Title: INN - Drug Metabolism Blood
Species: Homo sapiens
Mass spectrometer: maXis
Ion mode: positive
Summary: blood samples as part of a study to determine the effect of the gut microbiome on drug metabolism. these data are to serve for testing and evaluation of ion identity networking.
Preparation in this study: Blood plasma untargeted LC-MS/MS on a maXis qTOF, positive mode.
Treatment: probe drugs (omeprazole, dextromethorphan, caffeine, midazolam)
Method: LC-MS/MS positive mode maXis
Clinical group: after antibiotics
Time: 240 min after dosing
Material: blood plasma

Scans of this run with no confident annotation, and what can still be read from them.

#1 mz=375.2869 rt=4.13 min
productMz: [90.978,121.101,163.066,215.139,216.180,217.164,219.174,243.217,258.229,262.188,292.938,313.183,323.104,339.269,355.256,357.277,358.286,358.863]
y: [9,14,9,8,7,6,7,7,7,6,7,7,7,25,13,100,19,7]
assignment: [null,"C9H13+",null,null,null,null,"C15H23O+ (loss of C9H16O2)",null,null,null,null,null,null,"C24H35O+ (loss of 2 H2O)",null,"C24H37O2+ (loss of H2O)",null,null]
Identity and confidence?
Best ion formula, uncertain: C24H39O3+. Confidence 0.88.

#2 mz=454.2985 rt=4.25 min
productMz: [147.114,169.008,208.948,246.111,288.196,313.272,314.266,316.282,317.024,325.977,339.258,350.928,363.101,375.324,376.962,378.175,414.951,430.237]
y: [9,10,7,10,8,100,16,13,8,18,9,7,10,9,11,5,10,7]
assignment: [null,null,null,null,"C18H26NO2+ (loss of C3H19O5P)","C19H37O3+ (loss of C2H8NO4P)","C18H36NO3+ (loss of C3H9O4P)","C18H38NO3+ (loss of C3H7O4P)",null,null,null,null,null,null,null,null,null,null]
What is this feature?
A weak lead: LPE 16:0, C21H44NO7P, [M+H]+. This scan alone may not settle the call. Confidence 0.66.

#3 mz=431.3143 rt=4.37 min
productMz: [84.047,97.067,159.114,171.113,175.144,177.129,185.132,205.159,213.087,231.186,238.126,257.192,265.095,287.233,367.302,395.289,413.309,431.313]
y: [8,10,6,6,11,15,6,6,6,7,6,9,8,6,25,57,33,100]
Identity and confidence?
Best ion formula, uncertain: C27H43O4+.

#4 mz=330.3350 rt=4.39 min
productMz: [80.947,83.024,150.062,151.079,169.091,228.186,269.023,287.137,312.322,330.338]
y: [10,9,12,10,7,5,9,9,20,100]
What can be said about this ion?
Best ion formula, uncertain: C20H44NO2+. This scan alone may not settle the call.

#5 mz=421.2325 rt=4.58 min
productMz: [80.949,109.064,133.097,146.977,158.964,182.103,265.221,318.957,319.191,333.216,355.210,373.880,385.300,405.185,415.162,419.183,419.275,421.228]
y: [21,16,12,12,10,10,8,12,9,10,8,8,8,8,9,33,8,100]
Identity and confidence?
Best ion formula, uncertain: C18H39NaO7P+. This scan alone may not settle the call.

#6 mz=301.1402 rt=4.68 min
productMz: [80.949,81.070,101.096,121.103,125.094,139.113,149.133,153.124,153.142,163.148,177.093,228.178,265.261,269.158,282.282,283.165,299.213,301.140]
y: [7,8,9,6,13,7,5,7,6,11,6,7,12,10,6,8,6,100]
assignment: [null,"C6H9+","C6H13O+","C9H13+ (loss of C7H9NaO4)","C6H14NaO+ (loss of C10H8O3)","C9H15O+ (loss of C7H7NaO3)","C11H17+ (loss of C5H5NaO4)","C8H18NaO+ (loss of C8H4O3)",null,"C12H19+ (loss of C4H3NaO4)","C11H13O2+ (loss of C5H9NaO2)",null,null,null,null,null,null,"C16H22NaO4+ precursor"]
Annotation?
Best ion formula, uncertain: C16H22NaO4+. This scan alone may not settle the call. Confidence 0.78.
Chance of each structure for C16H22O4 [M+Na]+: Dibutyl phthalate, CCCCOC(=O)c1ccccc1C(=O)OCCCC 0.13; Diisobutyl phthalate, CC(C)COC(=O)c1ccccc1C(=O)OCC(C)C 0.03; not listed 0.84

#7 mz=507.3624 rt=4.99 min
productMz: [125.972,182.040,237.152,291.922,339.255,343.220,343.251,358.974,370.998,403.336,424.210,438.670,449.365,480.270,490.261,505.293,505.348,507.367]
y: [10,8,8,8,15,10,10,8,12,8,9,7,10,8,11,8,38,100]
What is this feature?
Best ion formula, uncertain: C28H52NaO6+. This scan alone may not settle the call.

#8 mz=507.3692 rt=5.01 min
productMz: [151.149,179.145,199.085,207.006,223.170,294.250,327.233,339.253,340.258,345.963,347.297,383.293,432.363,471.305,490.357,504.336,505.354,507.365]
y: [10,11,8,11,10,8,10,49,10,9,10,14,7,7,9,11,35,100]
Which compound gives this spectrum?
Best ion formula, uncertain: C28H52NaO6+. This scan alone may not settle the call.

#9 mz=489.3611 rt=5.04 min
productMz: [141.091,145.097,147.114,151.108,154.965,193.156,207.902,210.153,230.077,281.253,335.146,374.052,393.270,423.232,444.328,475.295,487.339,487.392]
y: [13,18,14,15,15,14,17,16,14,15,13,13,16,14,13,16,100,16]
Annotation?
Composition C30H49O5+; not identified further. This scan alone may not settle the call.

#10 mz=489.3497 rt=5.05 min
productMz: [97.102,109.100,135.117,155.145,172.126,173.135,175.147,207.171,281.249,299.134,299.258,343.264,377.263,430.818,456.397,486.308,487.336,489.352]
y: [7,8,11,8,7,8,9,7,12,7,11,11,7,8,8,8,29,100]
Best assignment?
Best ion formula, uncertain: C28H50NaO5+. Another ion of the same compound would help confirm this.

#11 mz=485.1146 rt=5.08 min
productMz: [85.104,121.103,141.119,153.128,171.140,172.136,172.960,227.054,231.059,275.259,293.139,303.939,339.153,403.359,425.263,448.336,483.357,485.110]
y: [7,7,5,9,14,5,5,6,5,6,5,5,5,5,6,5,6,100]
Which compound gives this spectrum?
Best ion formula, uncertain: C23H21F3N2NaO3S+. Another ion of the same compound would help confirm this.

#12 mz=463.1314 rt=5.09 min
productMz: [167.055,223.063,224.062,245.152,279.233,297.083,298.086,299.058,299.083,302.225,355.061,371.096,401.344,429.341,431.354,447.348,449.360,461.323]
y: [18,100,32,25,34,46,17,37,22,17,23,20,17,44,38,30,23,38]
assignment: ["C6H12FO2S+",null,null,null,null,null,null,null,null,null,null,null,null,null,null,null,null,null]
Best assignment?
Best ion formula, uncertain: C23H22F3N2O3S+. This scan alone may not settle the call. Confidence 0.86.

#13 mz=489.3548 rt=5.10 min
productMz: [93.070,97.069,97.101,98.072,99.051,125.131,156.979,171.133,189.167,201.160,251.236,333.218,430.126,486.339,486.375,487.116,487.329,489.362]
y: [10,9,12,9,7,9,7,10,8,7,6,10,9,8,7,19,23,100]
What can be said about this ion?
Best ion formula, uncertain: C30H49O5+. This scan alone may not settle the call.

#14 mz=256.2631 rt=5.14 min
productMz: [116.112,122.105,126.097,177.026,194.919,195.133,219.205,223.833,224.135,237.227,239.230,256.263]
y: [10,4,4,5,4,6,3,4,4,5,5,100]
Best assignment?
Best ion formula, uncertain: C16H34NO+. This scan alone may not settle the call.

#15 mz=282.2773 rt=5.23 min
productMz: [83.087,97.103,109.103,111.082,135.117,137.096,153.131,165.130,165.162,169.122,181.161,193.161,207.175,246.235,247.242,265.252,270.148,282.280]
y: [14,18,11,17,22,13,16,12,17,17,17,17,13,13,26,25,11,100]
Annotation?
Best ion formula, uncertain: C18H36NO+.
